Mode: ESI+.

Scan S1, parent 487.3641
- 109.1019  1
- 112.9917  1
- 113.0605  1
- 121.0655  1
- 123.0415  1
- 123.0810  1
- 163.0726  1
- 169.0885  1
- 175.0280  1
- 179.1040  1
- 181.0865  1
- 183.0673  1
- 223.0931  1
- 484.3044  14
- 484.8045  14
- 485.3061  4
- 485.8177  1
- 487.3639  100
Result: The ion is C25H52NaO7+. This ion alone may not settle the call. Observed at 7.5 min.

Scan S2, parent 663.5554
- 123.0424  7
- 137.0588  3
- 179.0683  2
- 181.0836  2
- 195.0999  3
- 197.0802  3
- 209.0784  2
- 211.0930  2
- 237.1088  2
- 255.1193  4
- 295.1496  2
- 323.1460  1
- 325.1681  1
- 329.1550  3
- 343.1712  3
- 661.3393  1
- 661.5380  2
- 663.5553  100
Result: Formula candidates: C39H76NaO6+ 0.10. Observed at 11.6 min.

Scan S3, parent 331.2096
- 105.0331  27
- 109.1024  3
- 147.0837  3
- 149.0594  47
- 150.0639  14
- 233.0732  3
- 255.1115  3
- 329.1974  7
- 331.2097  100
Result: By mass alone: 109.1024 C8H13+. Formula candidates: C15H32NaO6+ 0.08. Observed at 3.7 min.

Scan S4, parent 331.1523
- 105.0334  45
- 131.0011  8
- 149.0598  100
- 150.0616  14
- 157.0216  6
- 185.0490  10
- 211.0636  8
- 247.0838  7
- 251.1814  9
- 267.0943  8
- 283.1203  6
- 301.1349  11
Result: Ion formula probably C19H23O5+. This ion alone may not settle the call. Observed at 3.3 min.

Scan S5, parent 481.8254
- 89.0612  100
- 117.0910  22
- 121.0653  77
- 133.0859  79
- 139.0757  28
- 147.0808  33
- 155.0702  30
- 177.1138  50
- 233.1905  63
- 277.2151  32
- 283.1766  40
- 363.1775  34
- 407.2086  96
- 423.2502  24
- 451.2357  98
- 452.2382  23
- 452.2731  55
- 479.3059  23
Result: By mass alone: 89.0612 C4H9O2+. Observed at 7.4 min.

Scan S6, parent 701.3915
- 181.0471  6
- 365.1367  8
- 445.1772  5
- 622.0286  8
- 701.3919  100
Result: Tentatively HO-PEG15-OH, OCCOCCOCCOCCOCCOCCOCCOCCOCCOCCOCCOCCOCCOCCOCCO (C30H62O16, [M+Na]+). Class: Organooxygen compounds. This ion alone may not settle the call. Observed at 3.5 min.

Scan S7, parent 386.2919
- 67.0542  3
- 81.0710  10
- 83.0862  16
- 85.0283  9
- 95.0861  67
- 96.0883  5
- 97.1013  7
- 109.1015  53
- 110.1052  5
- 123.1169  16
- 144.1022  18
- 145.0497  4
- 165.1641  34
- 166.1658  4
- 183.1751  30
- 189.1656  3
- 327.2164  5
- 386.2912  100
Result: Ion C21H40NO5+, likely [M+H]+ of C21H39NO5; structure open. Observed at 5.2 min.

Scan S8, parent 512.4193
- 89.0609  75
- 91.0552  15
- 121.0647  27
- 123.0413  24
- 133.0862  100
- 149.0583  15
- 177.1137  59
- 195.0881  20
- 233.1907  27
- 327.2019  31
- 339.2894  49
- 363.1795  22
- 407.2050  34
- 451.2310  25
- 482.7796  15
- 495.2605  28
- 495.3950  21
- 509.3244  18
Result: Precursor loses NH3 to 495.3950. Ion formula probably C26H58NO8+. Observed at 7.0 min.
Ranked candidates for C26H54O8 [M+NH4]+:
- 39% Dodecylheptaglycol, CCCCCCCCCCCCOCCOCCOCCOCCOCCOCCOCCO
- 61% none of these

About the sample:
Sample origin: Homo sapiens
Instrument: maXis
Clinical group: preterm infant
Material: infant stool
Method: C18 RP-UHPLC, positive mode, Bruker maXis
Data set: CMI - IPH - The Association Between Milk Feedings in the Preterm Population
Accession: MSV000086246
